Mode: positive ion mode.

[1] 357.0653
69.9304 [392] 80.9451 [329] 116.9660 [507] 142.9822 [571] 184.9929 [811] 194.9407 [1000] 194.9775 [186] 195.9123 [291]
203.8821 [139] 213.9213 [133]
Likely inorganic or metal-containing ion. (p = 0.65).

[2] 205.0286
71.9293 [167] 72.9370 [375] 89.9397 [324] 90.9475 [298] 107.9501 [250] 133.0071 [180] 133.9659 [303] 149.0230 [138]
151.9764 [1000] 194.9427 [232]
Likely inorganic or metal-containing ion. (p = 0.65).

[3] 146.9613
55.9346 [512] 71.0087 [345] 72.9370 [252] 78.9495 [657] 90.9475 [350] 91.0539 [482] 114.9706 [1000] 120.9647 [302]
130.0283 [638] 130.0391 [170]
Likely inorganic or metal-containing ion. (p = 0.65).

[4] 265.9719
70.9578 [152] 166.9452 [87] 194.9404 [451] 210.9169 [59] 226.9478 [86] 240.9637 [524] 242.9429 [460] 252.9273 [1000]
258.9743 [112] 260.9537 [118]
Likely inorganic or metal-containing ion. (p = 0.65).

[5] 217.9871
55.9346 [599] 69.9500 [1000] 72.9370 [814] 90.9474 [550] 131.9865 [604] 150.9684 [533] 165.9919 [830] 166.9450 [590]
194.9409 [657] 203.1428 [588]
Likely inorganic or metal-containing ion. (p = 0.80).

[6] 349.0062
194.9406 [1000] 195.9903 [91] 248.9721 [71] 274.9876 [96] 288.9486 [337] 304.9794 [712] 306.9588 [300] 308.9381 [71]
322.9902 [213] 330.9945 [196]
Likely inorganic or metal-containing ion. (p = 0.65).

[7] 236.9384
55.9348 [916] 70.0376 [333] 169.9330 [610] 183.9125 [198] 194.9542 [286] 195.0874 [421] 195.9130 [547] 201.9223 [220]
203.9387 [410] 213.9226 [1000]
Likely inorganic or metal-containing ion. (p = 0.65).

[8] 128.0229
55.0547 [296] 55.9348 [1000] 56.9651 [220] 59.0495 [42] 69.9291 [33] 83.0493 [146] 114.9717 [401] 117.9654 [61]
Likely inorganic or metal-containing ion. (p = 0.80).
